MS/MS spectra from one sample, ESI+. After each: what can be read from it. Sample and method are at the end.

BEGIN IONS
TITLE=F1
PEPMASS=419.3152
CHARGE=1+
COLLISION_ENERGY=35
71.085 55 C5H11+
71.087 15
74.966 16
75.953 13
85.101 27 C6H13+
149.023 100 C8H5O3+
328.965 15
END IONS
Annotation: [M+H]+ of C26H42O4; probably Diisononyl phthalate, CC(C)CCCCCCOC(=O)c1ccccc1C(=O)OCCCCCCC(C)C or a near isomer. Class: Benzene and substituted derivatives. Retention 26 s.
Candidates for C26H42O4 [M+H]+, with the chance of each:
Diisononyl phthalate, CC(C)CCCCCCOC(=O)c1ccccc1C(=O)OCCCCCCC(C)C, p=0.33
Bis(3,5,5-trimethylhexyl) phthalate, CC(CCOC(=O)c1ccccc1C(=O)OCCC(C)CC(C)(C)C)CC(C)(C)C, p=0.09
bis(2,4-dimethylheptyl) benzene-1,2-dicarboxylate, CCCC(C)CC(C)COC(=O)c1ccccc1C(=O)OCC(C)CC(C)CCC, p=0.05
Dinonyl phthalate, CCCCCCCCCOC(=O)c1ccccc1C(=O)OCCCCCCCCC, p=0.04
other, p=0.49

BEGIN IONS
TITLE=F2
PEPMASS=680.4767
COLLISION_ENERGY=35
87.043 25
89.059 43
109.061 14
228.138 14 C15H18NO+
289.242 14
327.077 22 C18H16O4P+
328.056 14
383.141 41
439.203 64 C26H32O4P+
495.265 100 C30H40O4P+
551.328 51 C34H48O4P+
553.542 17
607.390 75 C38H56O4P+ loss of C4H11N
663.452 95 C42H64O4P+ loss of NH3
END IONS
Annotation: Tentatively Tris(2,4-di-tert-butylphenyl)phosphate, CC(C)(C)c1ccc(OP(=O)(Oc2ccc(C(C)(C)C)cc2C(C)(C)C)Oc2ccc(C(C)(C)C)cc2C(C)(C)C)c(C(C)(C)C)c1 (C42H63O4P, [M+NH4]+). Class: Organic phosphoric acids and derivatives. Retention 26 s.
Candidates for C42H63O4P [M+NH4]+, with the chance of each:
Tris(2,4-di-tert-butylphenyl)phosphate, CC(C)(C)c1ccc(OP(=O)(Oc2ccc(C(C)(C)C)cc2C(C)(C)C)Oc2ccc(C(C)(C)C)cc2C(C)(C)C)c(C(C)(C)C)c1, p=0.51
other, p=0.49

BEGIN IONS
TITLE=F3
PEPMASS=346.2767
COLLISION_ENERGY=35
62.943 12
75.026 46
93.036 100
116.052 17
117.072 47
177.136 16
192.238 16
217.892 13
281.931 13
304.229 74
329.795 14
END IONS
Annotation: Neutral losses: C3H6 to 304.229. Formula candidates: C19H40NO2S+ 0.16. Retention 26 s.

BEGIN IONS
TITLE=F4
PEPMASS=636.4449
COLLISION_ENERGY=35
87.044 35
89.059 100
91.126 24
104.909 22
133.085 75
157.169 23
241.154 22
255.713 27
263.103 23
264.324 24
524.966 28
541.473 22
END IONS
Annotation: Ion formula probably C36H62NO8+. A better scan would help confirm this. Some main peaks are unassigned, so the spectrum may be mixed. The spectrum may be mixed. Retention 26 s.

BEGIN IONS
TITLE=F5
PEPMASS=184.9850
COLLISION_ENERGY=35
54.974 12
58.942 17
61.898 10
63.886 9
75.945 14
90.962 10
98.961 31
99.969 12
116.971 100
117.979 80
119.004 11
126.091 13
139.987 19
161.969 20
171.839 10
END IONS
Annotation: Reads as inorganic or metal-containing ion. Retention 27 s.

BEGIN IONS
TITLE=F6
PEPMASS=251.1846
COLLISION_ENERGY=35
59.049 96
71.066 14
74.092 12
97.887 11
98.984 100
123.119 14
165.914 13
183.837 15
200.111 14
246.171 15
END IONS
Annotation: Ion formula probably C12H27O5+. A better scan would help confirm this. Some main peaks are unassigned, so the spectrum may be mixed. The spectrum may be mixed. Retention 27 s.

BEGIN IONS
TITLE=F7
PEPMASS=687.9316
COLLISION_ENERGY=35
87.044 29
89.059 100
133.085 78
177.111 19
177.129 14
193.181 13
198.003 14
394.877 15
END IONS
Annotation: No confident match or formula. The spectrum may be mixed. Retention 27 s.

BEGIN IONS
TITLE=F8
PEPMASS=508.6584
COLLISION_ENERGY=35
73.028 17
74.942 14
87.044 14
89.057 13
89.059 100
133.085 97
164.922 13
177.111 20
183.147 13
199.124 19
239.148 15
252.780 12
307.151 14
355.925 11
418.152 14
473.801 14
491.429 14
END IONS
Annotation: Unassigned. The spectrum may be mixed. Retention 27 s.

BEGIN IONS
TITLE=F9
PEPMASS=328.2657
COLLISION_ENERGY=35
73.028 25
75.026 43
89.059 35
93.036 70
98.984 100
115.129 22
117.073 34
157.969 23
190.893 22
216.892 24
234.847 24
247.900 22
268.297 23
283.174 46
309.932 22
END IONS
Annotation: Unassigned. The spectrum may be mixed. Retention 28 s.

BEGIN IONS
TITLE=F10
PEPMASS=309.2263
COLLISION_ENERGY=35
59.049 100 C3H7O+
62.979 19
117.091 19 C6H13O2+
122.982 20
160.958 20
190.231 21
296.093 21
END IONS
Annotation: Likely PPG (5), CC(O)COC(C)COC(C)COC(C)COC(C)CO (C15H32O6, [M+H]+). Class: Organooxygen compounds. Retention 28 s.
Candidates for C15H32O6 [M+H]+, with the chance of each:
PPG (5), CC(O)COC(C)COC(C)COC(C)COC(C)CO, p=0.78
other, p=0.22

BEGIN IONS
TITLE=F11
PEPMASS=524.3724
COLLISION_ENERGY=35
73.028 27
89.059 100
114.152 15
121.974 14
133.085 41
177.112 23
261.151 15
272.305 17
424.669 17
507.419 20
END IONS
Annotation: No confident match or formula. The spectrum may be mixed. Retention 29 s.

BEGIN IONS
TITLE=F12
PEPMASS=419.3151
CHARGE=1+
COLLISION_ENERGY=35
71.085 48 C5H11+
72.047 13
85.101 28 C6H13+
149.023 100 C8H5O3+
162.131 15
END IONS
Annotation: C26H43O4+; most likely C26H42O4 as [M+H]+. No structure assigned. Class: Benzene and substituted derivatives. Retention 29 s.
Candidates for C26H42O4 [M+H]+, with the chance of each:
Diisononyl phthalate, CC(C)CCCCCCOC(=O)c1ccccc1C(=O)OCCCCCCC(C)C, p=0.30
Maxacalcitol, C=C1C(=CC=C2CCCC3(C)C2CCC3C(C)OCCC(C)(C)O)CC(O)CC1O, p=0.07
Octyl decyl phthalate, CCCCCCCCCCOC(=O)c1ccccc1C(=O)OCCCCCCCC, p=0.04
Dinonyl phthalate, CCCCCCCCCOC(=O)c1ccccc1C(=O)OCCCCCCCCC, p=0.03
other, p=0.56

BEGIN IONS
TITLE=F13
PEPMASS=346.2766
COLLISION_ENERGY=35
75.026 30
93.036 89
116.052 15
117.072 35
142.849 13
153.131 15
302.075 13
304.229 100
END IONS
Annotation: Neutral losses: C3H6 to 304.229. Formula candidates: C19H40NO2S+ 0.38. Retention 29 s.

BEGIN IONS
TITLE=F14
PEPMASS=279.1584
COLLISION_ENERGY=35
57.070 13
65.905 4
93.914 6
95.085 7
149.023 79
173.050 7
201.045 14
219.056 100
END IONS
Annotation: Composition C16H23O4+; not identified further. The spectrum may be mixed. Retention 30 s.

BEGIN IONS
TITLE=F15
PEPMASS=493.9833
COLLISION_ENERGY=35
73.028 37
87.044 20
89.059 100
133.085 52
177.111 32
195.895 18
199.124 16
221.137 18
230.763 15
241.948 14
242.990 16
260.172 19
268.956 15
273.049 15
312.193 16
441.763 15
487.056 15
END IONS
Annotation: Unassigned. The spectrum may be mixed. Retention 30 s.

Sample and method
Sample origin: Homo sapiens
Instrument: Obitrap ID-X Tribrid
Run details: time: 834 days post-mortem; material: tibial bone; decomposition stage: Skeletonised; method: HILIC, positive ESI, metabolomics; clinical group: deceased body donor
Project: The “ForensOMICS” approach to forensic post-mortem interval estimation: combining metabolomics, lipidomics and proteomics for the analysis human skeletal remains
